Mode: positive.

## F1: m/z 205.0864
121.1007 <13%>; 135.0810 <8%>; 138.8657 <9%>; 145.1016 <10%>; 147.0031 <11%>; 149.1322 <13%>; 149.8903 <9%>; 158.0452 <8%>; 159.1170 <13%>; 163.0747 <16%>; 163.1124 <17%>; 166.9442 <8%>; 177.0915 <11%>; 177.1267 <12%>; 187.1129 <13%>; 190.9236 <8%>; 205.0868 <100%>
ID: Best ion formula, uncertain: C12H13O3+. A better scan would help confirm this. Retention time: 409 s.

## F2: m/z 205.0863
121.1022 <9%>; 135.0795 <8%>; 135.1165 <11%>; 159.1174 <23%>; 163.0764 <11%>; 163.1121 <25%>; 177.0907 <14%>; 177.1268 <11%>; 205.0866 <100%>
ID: Best ion formula, uncertain: C12H13O3+. A better scan would help confirm this. Retention time: 399 s.

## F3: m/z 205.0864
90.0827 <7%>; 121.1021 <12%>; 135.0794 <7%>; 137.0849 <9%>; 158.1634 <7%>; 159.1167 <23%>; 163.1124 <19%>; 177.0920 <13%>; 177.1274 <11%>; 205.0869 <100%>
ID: Best ion formula, uncertain: C12H13O3+. A better scan would help confirm this. Retention time: 418 s.

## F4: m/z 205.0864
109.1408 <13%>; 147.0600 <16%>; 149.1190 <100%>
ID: Best ion formula, uncertain: C12H13O3+. A better scan would help confirm this. Some main peaks are unassigned, so the spectrum may be mixed. Retention time: 419 s.

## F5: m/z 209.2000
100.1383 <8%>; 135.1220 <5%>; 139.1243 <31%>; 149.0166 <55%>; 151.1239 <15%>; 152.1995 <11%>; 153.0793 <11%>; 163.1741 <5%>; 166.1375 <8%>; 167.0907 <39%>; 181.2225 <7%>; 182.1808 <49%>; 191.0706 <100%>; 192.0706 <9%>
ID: Unknown. Retention time: 428 s.

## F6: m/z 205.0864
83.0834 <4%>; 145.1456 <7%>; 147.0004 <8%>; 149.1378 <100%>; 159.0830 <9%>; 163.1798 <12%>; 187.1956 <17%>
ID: Best ion formula, uncertain: C12H13O3+. A better scan would help confirm this. Some main peaks are unassigned, so the spectrum may be mixed. Retention time: 410 s.

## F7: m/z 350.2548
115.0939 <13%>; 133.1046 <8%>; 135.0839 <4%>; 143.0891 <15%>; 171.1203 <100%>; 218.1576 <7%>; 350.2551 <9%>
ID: Ranked ion formulas (unconfirmed): C18H40NOS2+ 0.14. Retention time: 430 s.

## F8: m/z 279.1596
149.0237 <100%> "C8H5O3+"; 279.1562 <6%> "C16H23O4+ (precursor)"
ID: C16H23O4+; most likely C16H22O4 as [M+H]+. No structure assigned. A better scan would help confirm this. Retention time: 434 s.
Structure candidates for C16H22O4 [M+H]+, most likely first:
Dibutyl phthalate, CCCCOC(=O)c1ccccc1C(=O)OCCCC (0.30)
MEHP, CCCCC(CC)COC(=O)c1ccccc1C(=O)O (0.11)
Octyl hydrogen phthalate, CCCCCCCCOC(=O)c1ccccc1C(=O)O (0.07)
Diisobutyl phthalate, CC(C)COC(=O)c1ccccc1C(=O)OCC(C)C (0.06)
something else (0.46)

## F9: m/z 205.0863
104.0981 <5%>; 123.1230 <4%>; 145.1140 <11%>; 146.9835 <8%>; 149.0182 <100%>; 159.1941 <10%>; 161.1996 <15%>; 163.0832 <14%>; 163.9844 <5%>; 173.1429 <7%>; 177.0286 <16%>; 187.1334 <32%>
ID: Composition C12H13O3+; not identified further. A better scan would help confirm this. Some main peaks are unassigned, so the spectrum may be mixed. Retention time: 439 s.

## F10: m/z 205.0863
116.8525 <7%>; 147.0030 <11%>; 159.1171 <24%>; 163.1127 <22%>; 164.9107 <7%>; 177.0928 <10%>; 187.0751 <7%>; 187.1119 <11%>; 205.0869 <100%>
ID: Best ion formula, uncertain: C12H13O3+. A better scan would help confirm this. Retention time: 429 s.

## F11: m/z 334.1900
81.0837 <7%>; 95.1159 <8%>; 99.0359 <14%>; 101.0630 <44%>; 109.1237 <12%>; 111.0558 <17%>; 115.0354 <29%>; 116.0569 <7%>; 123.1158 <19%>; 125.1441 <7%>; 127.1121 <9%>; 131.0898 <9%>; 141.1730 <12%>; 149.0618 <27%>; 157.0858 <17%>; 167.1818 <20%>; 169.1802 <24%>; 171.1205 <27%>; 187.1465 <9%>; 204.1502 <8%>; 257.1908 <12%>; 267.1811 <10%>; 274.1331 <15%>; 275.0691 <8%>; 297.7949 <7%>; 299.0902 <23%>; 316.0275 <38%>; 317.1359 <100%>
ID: Fragments with one fitting formula: 111.0558 C5H7N2O+. Retention time: 432 s.

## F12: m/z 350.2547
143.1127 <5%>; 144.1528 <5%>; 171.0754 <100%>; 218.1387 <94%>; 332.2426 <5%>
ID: No annotation. Retention time: 421 s.

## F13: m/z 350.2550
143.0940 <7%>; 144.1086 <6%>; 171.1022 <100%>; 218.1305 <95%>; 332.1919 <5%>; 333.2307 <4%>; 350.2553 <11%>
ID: Ranked ion formulas (unconfirmed): C17H36NO6+ 0.57. The first would be C17H32O6 as [M+NH4]+. If C17H36NO6+: fragments: 333.2307 C17H33O6+, 171.1022 C9H15O3+. Retention time: 411 s.

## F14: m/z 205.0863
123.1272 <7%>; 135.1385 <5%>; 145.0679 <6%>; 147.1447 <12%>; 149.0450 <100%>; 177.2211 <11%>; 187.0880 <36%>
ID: Reads as siloxane background ion. Retention time: 400 s.

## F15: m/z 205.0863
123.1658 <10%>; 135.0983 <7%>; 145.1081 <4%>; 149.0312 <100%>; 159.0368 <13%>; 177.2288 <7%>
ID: Best ion formula, uncertain: C12H13O3+. A better scan would help confirm this. Some main peaks are unassigned, so the spectrum may be mixed. Retention time: 429 s.

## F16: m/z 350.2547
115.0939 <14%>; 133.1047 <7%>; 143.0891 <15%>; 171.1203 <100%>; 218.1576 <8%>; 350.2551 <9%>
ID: Ranked ion formulas (unconfirmed): C21H36NOS+ 0.14. Retention time: 401 s.

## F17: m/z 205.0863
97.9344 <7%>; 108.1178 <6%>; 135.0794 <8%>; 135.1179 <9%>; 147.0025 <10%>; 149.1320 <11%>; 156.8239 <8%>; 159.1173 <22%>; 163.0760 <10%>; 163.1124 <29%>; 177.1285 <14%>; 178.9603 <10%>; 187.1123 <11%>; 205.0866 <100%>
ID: Best ion formula, uncertain: C12H13O3+. A better scan would help confirm this. Retention time: 438 s.

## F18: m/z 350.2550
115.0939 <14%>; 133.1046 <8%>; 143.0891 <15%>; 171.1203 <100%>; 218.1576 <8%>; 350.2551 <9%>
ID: Ranked ion formulas (unconfirmed): C18H40NOS2+ 0.13. Retention time: 410 s.

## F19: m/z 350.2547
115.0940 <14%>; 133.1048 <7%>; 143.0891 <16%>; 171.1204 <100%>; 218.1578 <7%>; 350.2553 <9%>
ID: Ranked ion formulas (unconfirmed): C21H36NOS+ 0.17. Retention time: 420 s.

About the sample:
Mass spectrometer: LTQ Velos ETD
Run type: blank
Method: lipidomics LC-MS/MS positive mode
Dataset: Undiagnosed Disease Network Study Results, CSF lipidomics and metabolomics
